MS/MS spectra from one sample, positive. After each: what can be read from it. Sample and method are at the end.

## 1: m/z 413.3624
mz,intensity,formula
98.0541,10,
123.0694,9,
137.0558,9,
147.1248,7,
150.1366,9,
155.1064,9,C9H15O2+
155.1408,7,C10H19O+
159.1142,7,
183.0936,6,
201.0387,12,
209.0786,9,
213.0271,8,
241.1795,8,C14H25O3+
241.2147,100,C15H29O2+
242.2167,16,
243.2200,8,
273.2278,7,
281.1030,8,
283.2509,8,
293.2272,9,
297.9987,8,
324.9711,8,
353.1476,10,
369.1530,8,
388.7748,10,
390.7849,10,
411.2420,7,
411.3639,13,
Interpretation: Tentative composition C25H49O4+. Likely class: Fatty Acyls. (p = 0.59). Elutes at 6.5 min.

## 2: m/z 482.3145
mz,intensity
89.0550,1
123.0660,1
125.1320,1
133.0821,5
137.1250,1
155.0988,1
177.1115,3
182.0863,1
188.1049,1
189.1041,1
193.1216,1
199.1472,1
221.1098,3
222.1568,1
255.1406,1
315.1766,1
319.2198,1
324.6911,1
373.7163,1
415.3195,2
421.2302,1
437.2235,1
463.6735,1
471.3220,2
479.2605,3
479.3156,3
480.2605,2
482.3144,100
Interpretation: Tentative composition C26H44NO7+. This spectrum alone may not be enough to confirm it. Elutes at 5.2 min.

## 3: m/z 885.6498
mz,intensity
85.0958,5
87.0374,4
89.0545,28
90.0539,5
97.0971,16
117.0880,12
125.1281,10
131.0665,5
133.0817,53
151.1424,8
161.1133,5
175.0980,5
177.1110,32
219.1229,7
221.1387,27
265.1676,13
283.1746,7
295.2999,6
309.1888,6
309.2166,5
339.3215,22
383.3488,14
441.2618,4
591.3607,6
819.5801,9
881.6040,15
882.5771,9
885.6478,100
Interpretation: Tentative composition C46H93O15+. Elutes at 5.6 min.

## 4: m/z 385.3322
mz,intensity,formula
125.0146,2,
151.0722,2,
153.0868,2,
155.1456,4,
189.1027,2,
213.1014,2,
213.1826,100,C13H25O2+
214.1911,13,
217.1573,2,
241.2155,84,C15H29O2+
242.2201,20,
296.2941,2,
303.1461,2,
338.3437,6,
366.1863,3,
367.1844,2,
369.2740,2,
383.2041,2,
383.2703,3,
383.3025,5,
Interpretation: Tentative composition C23H45O4+. (p = 0.58). Elutes at 6.2 min.
Possible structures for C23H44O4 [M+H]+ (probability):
- 0.38 2-decanoyloxypropyl decanoate, CCCCCCCCCC(=O)OCC(C)OC(=O)CCCCCCCCC
- 0.03 3-decanoyloxypropyl decanoate, CCCCCCCCCC(=O)OCCCOC(=O)CCCCCCCCC
- 0.59 something else

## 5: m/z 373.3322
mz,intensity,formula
133.1189,5,
149.0603,14,
150.0609,4,
174.0034,4,
175.9414,5,
233.1517,5,
245.1422,4,
271.1191,6,
278.9260,4,
283.2245,9,
283.2626,100,C18H35O2+ (loss of C4H10O2)
283.3057,6,
284.2667,22,
285.2487,3,
287.2333,3,
311.8897,3,
327.2654,3,
340.1866,6,
359.9680,4,
371.2748,4,
Interpretation: Tentative composition C22H45O4+. (p = 0.54). Elutes at 6.0 min.
Possible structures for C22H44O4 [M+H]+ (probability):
- 0.11 2-(2-ethoxyethoxy)ethyl hexadecanoate, CCCCCCCCCCCCCCCC(=O)OCCOCCOCC
- 0.89 something else

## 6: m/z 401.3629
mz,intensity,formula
117.0891,3,
157.0809,2,
163.0730,4,
199.0704,6,
299.1626,3,
311.2957,100,C20H39O2+ (loss of C4H10O2)
312.3000,19,
336.0520,2,
352.6796,24,
353.1795,7,
353.6789,11,
354.1774,11,
354.6756,2,
368.0034,2,
368.0478,2,
377.9953,5,
389.7092,5,
391.2088,2,
399.3059,17,
399.3643,2,
Interpretation: [M+H]+ of C24H48O4; a weak lead is 2-(2-ethoxyethoxy)ethyl octadecanoate, CCCCCCCCCCCCCCCCCC(=O)OCCOCCOCC or something close to it. (p = 0.50). Elutes at 6.4 min.
Possible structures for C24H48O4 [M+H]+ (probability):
- 0.50 2-(2-ethoxyethoxy)ethyl octadecanoate, CCCCCCCCCCCCCCCCCC(=O)OCCOCCOCC
- 0.03 2-(2-ethoxyethoxy)ethyl 16-methylheptadecanoate, CCOCCOCCOC(=O)CCCCCCCCCCCCCCC(C)C
- 0.47 something else

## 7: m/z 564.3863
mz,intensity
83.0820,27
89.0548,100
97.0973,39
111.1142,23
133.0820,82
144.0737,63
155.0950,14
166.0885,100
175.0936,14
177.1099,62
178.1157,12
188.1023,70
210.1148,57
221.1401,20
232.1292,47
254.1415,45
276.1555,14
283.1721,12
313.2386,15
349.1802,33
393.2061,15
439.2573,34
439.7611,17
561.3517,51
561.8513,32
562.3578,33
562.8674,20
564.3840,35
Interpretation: Tentative composition C30H55NNaO7+. Another ion of the same compound would help confirm this. Much of the strong signal is not assigned to this ion. Elutes at 5.6 min.

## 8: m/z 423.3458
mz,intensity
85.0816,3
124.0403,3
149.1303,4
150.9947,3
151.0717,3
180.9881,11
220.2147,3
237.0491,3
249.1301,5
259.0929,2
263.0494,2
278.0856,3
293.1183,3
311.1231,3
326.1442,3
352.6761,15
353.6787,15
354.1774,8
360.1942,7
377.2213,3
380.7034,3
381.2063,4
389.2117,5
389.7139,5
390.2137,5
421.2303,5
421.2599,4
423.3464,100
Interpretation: The ion is C24H48NaO4+. Another ion of the same compound would help confirm this. Elutes at 6.4 min.

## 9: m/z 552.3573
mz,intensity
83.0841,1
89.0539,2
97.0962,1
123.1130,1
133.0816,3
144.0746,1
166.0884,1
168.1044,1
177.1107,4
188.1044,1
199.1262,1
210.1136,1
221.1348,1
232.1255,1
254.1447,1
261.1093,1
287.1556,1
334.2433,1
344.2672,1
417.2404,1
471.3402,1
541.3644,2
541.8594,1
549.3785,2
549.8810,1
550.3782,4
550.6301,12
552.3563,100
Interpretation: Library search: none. Formula: undetermined. Low-mass fragments fit 144.0746 C5H10N3O2+, 83.0841 C6H11+. Elutes at 5.3 min.

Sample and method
Source: Homo sapiens
MS platform: maXis
Sample: clinical group: healthy; material: skin
Dataset: DrugMetabolism
